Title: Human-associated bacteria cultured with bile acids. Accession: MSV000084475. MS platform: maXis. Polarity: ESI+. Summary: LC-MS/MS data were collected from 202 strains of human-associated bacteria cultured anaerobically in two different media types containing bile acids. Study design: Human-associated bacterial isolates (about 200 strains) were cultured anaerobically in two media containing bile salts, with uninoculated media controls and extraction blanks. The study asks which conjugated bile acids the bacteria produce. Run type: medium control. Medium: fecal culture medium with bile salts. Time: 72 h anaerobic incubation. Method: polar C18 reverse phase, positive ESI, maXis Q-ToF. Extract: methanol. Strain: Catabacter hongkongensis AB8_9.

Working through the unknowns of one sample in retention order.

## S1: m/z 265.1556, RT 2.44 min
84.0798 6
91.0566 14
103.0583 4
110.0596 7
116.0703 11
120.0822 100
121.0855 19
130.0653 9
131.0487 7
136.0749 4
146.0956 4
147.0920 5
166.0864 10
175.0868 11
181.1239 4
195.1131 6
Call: C14H21N2O3+; most likely C14H20N2O3 as [M+H]+. No structure assigned.

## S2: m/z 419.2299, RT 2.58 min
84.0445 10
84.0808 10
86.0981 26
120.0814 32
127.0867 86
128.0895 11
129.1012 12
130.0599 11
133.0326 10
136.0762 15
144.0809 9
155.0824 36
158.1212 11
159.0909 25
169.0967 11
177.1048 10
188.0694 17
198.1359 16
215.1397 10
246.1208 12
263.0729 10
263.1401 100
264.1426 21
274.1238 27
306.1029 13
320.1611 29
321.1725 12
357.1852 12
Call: C21H31N4O5+; most likely C21H30N4O5 as [M+H]+. No structure assigned. This scan alone may not settle the call.
Structure candidates for C21H30N4O5 [M+H]+, most likely first: CC(C)C(N)C(=O)NCC(=O)N1CCCC1C(=O)NC(Cc1ccccc1)C(=O)O (in silico) (16%) | none of these (84%)
Peak formulas, by exact mass: 321.1725: C19H21N4O+ (C2H10O4 lost) | 320.1611: C16H22N3O4+ (C5H9NO lost) | 274.1238: C19H16NO+ (C2H15N3O4 lost) | 263.1401: C14H19N2O3+ (C7H12N2O2 lost) | 215.1397: C10H19N2O3+ | 188.0694: C9H8N4O+• | 169.0967: C8H13N2O2+ | 159.0909: C10H11N2+ | 155.0824: C7H11N2O2+ | 144.0809: C10H10N+ | 136.0762: C8H10NO+ | 127.0867: C6H11N2O+ | 120.0814: C8H10N+ | 84.0808: C5H10N+ | 84.0445: C4H6NO+

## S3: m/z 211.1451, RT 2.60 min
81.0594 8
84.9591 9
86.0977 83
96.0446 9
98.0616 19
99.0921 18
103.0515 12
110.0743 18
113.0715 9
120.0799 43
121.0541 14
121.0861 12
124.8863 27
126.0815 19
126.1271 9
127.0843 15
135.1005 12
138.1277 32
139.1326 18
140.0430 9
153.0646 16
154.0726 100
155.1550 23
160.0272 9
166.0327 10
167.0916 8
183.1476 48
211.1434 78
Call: Ion formula probably C11H19N2O2+.

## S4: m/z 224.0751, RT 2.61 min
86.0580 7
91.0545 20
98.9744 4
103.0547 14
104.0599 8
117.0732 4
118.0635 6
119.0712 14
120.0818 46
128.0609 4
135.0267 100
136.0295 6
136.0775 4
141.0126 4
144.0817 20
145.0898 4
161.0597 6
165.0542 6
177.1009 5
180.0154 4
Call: [M+H]+ of C11H13NO2S; best candidate, uncertain: 2-benzyl-1,3-thiazolidine-4-carboxylic acid, O=C(O)C1CSC(Cc2ccccc2)N1. Likely class: Carboxylic acids and derivatives. This scan alone may not settle the call.
Structure candidates for C11H13NO2S [M+H]+, most likely first: 2-benzyl-1,3-thiazolidine-4-carboxylic acid, O=C(O)C1CSC(Cc2ccccc2)N1 (61%) | 2-(4-methylphenyl)-1,3-thiazolidine-4-carboxylic acid, Cc1ccc(C2NC(C(=O)O)CS2)cc1 (4%) | none of these (35%)
Peak formulas, by exact mass: 161.0597: C10H9O2+ (CH5NS lost) | 144.0817: C10H10N+ (CH4O2S lost) | 135.0267: C8H7S+ (C3H7NO2 lost) | 103.0547: C8H7+ (C3H7NO2S lost) | 91.0545: C7H7+ (C4H7NO2S lost)

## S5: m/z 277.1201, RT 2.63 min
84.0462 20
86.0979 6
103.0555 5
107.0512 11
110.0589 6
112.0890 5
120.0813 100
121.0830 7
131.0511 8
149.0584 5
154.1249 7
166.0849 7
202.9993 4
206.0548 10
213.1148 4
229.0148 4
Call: The ion is C14H17N2O4+. Likely class: Carboxylic acids and derivatives. This scan alone may not settle the call.
Structure candidates for C14H18N2O5 [M+H-H2O]+, most likely first: Glutamylphenylalanine, NC(CCC(=O)NC(Cc1ccccc1)C(=O)O)C(=O)O (21%) | none of these (79%)
Peak formulas, by exact mass: 120.0813: C8H10N+ (C6H7NO4 lost)

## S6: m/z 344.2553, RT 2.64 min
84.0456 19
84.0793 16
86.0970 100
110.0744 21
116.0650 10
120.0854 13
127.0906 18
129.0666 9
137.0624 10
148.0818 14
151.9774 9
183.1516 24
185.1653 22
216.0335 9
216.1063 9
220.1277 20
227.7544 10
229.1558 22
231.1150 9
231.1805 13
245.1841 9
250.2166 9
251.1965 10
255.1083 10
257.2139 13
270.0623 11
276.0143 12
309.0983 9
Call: Ion formula probably C17H34N3O4+. This scan alone may not settle the call.

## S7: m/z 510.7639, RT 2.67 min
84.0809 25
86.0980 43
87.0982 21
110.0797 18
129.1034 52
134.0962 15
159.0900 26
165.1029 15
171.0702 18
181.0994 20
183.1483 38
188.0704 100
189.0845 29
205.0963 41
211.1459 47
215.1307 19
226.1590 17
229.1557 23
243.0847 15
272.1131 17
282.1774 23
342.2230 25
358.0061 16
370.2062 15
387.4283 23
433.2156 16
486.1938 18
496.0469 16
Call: By mass alone: 134.0962 C9H12N+, 84.0809 C5H10N+. Commonly read as 84.0809 (lysine or pipecolate immonium), though other structures fit.

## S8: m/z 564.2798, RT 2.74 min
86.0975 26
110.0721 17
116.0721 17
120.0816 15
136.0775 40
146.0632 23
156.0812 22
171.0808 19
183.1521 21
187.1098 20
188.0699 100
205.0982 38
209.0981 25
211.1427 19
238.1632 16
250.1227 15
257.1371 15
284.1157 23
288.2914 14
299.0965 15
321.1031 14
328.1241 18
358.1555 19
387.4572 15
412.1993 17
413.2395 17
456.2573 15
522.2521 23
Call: By mass alone: 156.0812 C11H10N+, 120.0816 C8H10N+. Commonly read as 120.0816 (phenylalanine immonium), though other structures fit.

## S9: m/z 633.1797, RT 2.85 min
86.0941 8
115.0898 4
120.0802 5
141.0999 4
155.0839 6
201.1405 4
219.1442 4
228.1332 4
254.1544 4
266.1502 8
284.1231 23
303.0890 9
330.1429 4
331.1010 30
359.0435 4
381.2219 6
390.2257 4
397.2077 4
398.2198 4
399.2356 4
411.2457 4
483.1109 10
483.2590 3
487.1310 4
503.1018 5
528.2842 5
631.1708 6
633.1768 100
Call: By mass alone: 120.0802 C8H10N+. Commonly read as 120.0802 (phenylalanine immonium), though other structures fit.

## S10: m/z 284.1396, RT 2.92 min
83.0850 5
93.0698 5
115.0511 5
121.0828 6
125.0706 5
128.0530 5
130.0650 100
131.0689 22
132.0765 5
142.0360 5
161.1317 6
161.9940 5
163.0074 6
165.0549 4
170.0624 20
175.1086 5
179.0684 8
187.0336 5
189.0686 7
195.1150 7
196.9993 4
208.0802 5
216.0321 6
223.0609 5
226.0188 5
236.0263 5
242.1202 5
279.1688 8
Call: Tentatively cyclo(L-Trp-L-Pro), O=C1NC(Cc2c[nH]c3ccccc23)C(=O)N2CCCC12 or a related isomer (C16H17N3O2, [M+H]+).
Structure candidates for C16H17N3O2 [M+H]+, most likely first: cyclo(L-Trp-L-Pro), O=C1NC(Cc2c[nH]c3ccccc23)C(=O)N2CCCC12 (58%) | CC=C1NC(=O)C(Cc2c[nH]c3ccccc23)N(C)C1=O (3%) | none of these (39%)
Peak formulas, by exact mass: 132.0765: C4H10N3O2+ (C12H8 lost) | 130.0650: C9H8N+ (C7H10N2O2 lost) | 125.0706: C6H9N2O+ (C10H9NO lost) | 115.0511: C4H7N2O2+ (C12H11N lost) | 93.0698: C7H9+ (C9H9N3O2 lost) | 83.0850: C6H11+

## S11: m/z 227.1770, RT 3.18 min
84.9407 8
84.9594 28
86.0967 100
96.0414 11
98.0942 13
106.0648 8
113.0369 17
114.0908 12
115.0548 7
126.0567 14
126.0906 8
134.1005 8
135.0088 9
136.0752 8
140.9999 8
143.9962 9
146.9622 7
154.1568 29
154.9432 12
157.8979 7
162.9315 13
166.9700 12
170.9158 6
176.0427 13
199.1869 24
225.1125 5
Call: The ion is C12H23N2O2+. This scan alone may not settle the call. Much of the strong signal is not assigned to this ion.

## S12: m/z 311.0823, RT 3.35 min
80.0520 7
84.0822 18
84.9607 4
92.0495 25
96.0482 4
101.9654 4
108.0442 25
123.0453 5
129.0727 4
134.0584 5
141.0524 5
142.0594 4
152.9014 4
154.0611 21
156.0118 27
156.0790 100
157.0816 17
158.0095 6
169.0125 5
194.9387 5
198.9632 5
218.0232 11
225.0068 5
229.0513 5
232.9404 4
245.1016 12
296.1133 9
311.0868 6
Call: [M+H]+ of C12H14N4O4S; best candidate, uncertain: Sulfadimethoxine, COc1cc(NS(=O)(=O)c2ccc(N)cc2)nc(OC)n1. Likely class: Benzene and substituted derivatives.
Structure candidates for C12H14N4O4S [M+H]+, most likely first: Sulfadimethoxine, COc1cc(NS(=O)(=O)c2ccc(N)cc2)nc(OC)n1 (57%) | Sulfadoxine, COc1ncnc(NS(=O)(=O)c2ccc(N)cc2)c1OC (16%) | sulphamoprine, COc1cc(OC)nc(NS(=O)(=O)c2ccc(N)cc2)n1 (14%) | none of these (13%)
Peak formulas, by exact mass: 225.0068: C7H5N4O3S+ (C5H10O lost) | 218.0232: C6H8N3O4S+ (C6H7N lost) | 156.0118: C6H6NO2S+ (C6H9N3O2 lost) | 154.0611: C6H8N3O2+ (C6H7NO2S lost) | 108.0442: C6H6NO+ | 92.0495: C6H6N+

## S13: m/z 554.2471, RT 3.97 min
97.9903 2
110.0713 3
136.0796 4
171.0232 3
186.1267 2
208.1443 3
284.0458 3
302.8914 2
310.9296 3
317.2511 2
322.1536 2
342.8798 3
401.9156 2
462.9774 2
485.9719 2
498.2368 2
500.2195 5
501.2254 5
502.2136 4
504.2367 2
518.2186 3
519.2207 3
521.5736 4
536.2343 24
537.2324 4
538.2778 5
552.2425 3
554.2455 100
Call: Neutral losses: H2O to 536.2343. Formula candidates: C31H35F3N3OS+ (score 0.32, explains 58%).

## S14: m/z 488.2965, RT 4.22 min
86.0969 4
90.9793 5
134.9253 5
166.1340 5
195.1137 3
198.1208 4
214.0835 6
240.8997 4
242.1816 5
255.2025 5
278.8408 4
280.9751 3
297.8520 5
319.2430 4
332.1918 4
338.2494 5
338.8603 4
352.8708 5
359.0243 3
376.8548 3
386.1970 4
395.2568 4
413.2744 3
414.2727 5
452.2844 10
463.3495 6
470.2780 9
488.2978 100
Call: The ion is C26H43NNaO6+. This scan alone may not settle the call.

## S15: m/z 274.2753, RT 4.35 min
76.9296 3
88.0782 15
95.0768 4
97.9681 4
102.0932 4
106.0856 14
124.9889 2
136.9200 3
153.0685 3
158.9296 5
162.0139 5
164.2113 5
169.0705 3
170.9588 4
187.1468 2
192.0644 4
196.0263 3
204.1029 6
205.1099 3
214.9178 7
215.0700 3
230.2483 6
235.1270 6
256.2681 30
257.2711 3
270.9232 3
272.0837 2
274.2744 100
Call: Ion formula probably C16H36NO2+.
